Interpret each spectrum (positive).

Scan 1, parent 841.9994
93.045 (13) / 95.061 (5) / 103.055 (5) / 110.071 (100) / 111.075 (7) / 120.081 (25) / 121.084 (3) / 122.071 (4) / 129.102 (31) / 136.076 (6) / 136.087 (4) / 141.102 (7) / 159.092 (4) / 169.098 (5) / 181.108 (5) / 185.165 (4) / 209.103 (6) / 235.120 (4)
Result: Small ions: 141.102 C7H13N2O+, 136.076 C8H10NO+, 129.102 C6H13N2O+, 120.081 C8H10N+, 110.071 C5H8N3+, 103.055 C8H7+, 95.061 C5H7N2+, 93.045 C5H5N2+. Possible markers: 120.081 (phenylalanine immonium), 110.071 (histidine immonium). The spectrum may be mixed. It comes off at 15.5 min. CE 50.

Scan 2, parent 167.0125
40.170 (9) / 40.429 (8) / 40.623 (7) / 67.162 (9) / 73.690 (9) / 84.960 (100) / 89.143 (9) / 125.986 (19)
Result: Likely calcium adduct ion: CaC5H7N2O2+. This scan alone may not settle the call. It comes off at 15.5 min. CE 50.

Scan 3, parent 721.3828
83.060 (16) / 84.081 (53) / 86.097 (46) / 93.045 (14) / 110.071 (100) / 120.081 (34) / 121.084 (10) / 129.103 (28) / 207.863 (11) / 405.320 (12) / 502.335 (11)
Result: Small ions: 120.081 C8H10N+, 110.071 C5H8N3+, 93.045 C5H5N2+, 86.097 C5H12N+, 84.081 C5H10N+, 83.060 C4H7N2+. Possible markers: 120.081 (phenylalanine immonium), 110.071 (histidine immonium), 86.097 (leucine or isoleucine immonium). The spectrum may be mixed. It comes off at 15.5 min. CE 50.

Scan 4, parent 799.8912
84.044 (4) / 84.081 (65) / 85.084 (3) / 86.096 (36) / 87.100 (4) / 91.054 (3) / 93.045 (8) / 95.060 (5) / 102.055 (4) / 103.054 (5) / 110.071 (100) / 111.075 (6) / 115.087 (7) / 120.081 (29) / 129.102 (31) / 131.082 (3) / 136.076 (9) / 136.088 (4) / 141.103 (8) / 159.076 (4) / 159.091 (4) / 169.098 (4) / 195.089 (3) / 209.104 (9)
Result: Small ions: 141.103 C7H13N2O+, 136.076 C8H10NO+, 129.102 C6H13N2O+, 120.081 C8H10N+, 110.071 C5H8N3+, 93.045 C5H5N2+, 86.096 C5H12N+, 84.081 C5H10N+. Possible markers: 120.081 (phenylalanine immonium), 110.071 (histidine immonium), 86.096 (leucine or isoleucine immonium). The spectrum may be mixed. It comes off at 15.5 min. CE 50.

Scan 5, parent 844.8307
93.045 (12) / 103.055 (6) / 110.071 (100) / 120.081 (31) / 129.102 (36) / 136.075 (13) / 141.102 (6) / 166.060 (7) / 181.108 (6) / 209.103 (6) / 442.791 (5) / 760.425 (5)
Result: Small ions: 141.102 C7H13N2O+, 136.075 C8H10NO+, 129.102 C6H13N2O+, 120.081 C8H10N+, 110.071 C5H8N3+, 103.055 C8H7+, 93.045 C5H5N2+. Possible markers: 120.081 (phenylalanine immonium), 110.071 (histidine immonium). The spectrum may be mixed. It comes off at 15.5 min. CE 50.

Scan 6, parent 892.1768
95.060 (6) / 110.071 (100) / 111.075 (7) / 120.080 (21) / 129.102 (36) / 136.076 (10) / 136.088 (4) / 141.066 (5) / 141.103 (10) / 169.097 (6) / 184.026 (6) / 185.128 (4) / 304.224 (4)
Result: Small ions: 169.097 C8H13N2O2+, 129.102 C6H13N2O+, 120.080 C8H10N+, 110.071 C5H8N3+, 95.060 C5H7N2+. Possible markers: 120.080 (phenylalanine immonium), 110.071 (histidine immonium). The spectrum may be mixed. It comes off at 15.6 min. CE 50.

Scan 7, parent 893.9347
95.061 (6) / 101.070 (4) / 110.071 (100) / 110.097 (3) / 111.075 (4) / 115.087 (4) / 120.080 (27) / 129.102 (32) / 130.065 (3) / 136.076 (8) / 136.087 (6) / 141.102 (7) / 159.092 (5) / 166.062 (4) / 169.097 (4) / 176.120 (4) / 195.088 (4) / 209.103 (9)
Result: Small ions: 141.102 C7H13N2O+, 136.076 C8H10NO+, 129.102 C6H13N2O+, 120.080 C8H10N+, 110.071 C5H8N3+, 95.061 C5H7N2+. Possible markers: 120.080 (phenylalanine immonium), 110.071 (histidine immonium). The spectrum may be mixed. It comes off at 15.6 min. CE 50.

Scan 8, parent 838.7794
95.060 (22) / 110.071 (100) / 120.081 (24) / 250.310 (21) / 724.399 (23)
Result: Small ions: 120.081 C8H10N+, 110.071 C5H8N3+, 95.060 C5H7N2+. Possible markers: 120.081 (phenylalanine immonium), 110.071 (histidine immonium). The spectrum may be mixed. It comes off at 15.6 min. CE 50.

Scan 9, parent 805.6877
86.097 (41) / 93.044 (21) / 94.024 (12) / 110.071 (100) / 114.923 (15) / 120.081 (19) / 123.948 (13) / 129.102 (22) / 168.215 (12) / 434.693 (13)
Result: Small ions: 129.102 C6H13N2O+, 120.081 C8H10N+, 110.071 C5H8N3+, 93.044 C5H5N2+, 86.097 C5H12N+. Possible markers: 120.081 (phenylalanine immonium), 110.071 (histidine immonium), 86.097 (leucine or isoleucine immonium). The spectrum may be mixed. It comes off at 15.6 min. CE 50.

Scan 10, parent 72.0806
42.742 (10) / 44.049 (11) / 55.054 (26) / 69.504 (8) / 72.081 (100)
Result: Likely formula C4H9N ([M+H]+, ion C4H10N+). It comes off at 15.6 min. CE 50.
Chance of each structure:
  Pyrrolidine, C1CCNC1 as [M+H]+: 0.22
  1-aminobutan-2-ol, CCC(O)CN as [M+H-H2O]+: 0.03
  not listed: 0.75

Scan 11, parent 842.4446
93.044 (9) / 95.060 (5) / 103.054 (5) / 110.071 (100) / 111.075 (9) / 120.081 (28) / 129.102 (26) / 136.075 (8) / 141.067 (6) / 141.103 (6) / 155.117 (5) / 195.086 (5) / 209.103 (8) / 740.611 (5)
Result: Small ions: 136.075 C8H10NO+, 129.102 C6H13N2O+, 120.081 C8H10N+, 110.071 C5H8N3+, 103.054 C8H7+, 95.060 C5H7N2+, 93.044 C5H5N2+. Possible markers: 120.081 (phenylalanine immonium), 110.071 (histidine immonium). The spectrum may be mixed. It comes off at 15.6 min. CE 50.

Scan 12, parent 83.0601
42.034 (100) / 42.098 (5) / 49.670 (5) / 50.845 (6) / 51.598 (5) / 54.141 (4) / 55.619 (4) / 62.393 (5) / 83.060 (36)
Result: Ion formula C4H7N2+; adduct and structure open. This scan alone may not settle the call. It comes off at 15.6 min. CE 50.

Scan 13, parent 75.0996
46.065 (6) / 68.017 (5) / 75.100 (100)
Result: [M+H]+ of C4H11N; best candidate, uncertain: Diethylamine, CCNCC. What was isolated is the M+1 isotope of that ion. It comes off at 15.6 min. CE 50.

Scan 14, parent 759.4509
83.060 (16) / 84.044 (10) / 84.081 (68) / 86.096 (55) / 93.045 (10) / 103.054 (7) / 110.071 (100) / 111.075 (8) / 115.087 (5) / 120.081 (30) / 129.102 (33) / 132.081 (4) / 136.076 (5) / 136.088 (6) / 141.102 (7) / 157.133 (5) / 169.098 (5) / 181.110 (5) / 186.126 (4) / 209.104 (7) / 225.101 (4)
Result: Small ions: 129.102 C6H13N2O+, 120.081 C8H10N+, 110.071 C5H8N3+, 93.045 C5H5N2+, 86.096 C5H12N+, 84.081 C5H10N+, 84.044 C4H6NO+, 83.060 C4H7N2+. Possible markers: 120.081 (phenylalanine immonium), 110.071 (histidine immonium), 86.096 (leucine or isoleucine immonium). The spectrum may be mixed. It comes off at 15.6 min. CE 50.

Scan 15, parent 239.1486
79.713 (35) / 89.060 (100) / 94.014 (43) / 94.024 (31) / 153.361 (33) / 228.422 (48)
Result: Likely formula C10H22O6 ([M+H]+, ion C10H23O6+). Much of the strong signal is not assigned to this ion. It comes off at 15.6 min. CE 50.

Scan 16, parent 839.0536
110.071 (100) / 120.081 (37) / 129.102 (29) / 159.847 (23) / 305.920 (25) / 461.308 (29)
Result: Small ions: 129.102 C6H13N2O+, 110.071 C5H8N3+. Possible markers: 110.071 (histidine immonium). The spectrum may be mixed. It comes off at 15.6 min. CE 50.

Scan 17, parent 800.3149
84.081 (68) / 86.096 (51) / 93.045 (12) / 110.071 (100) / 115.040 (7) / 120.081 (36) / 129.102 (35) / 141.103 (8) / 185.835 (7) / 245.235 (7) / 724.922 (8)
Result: Small ions: 129.102 C6H13N2O+, 120.081 C8H10N+, 110.071 C5H8N3+, 93.045 C5H5N2+, 86.096 C5H12N+, 84.081 C5H10N+. Possible markers: 120.081 (phenylalanine immonium), 110.071 (histidine immonium), 86.096 (leucine or isoleucine immonium). It comes off at 15.6 min. CE 50.

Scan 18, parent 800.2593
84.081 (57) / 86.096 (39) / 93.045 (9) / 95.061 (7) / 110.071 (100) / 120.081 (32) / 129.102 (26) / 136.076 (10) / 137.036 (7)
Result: Small ions: 129.102 C6H13N2O+, 120.081 C8H10N+, 110.071 C5H8N3+, 93.045 C5H5N2+, 86.096 C5H12N+, 84.081 C5H10N+. Possible markers: 120.081 (phenylalanine immonium), 110.071 (histidine immonium), 86.096 (leucine or isoleucine immonium). The spectrum may be mixed. It comes off at 15.6 min. CE 50.

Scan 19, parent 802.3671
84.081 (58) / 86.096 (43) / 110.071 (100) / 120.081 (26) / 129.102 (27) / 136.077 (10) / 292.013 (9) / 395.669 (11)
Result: Small ions: 129.102 C6H13N2O+, 120.081 C8H10N+, 110.071 C5H8N3+, 86.096 C5H12N+, 84.081 C5H10N+. Possible markers: 120.081 (phenylalanine immonium), 110.071 (histidine immonium), 86.096 (leucine or isoleucine immonium). It comes off at 15.6 min. CE 50.

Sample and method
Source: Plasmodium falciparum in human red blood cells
Instrument: Thermo Orbitrap Exploris 240
Time: 8 h
Dose: 41 µM
Health: infected
Strain: PfD7-GFP
Material: red blood cells
This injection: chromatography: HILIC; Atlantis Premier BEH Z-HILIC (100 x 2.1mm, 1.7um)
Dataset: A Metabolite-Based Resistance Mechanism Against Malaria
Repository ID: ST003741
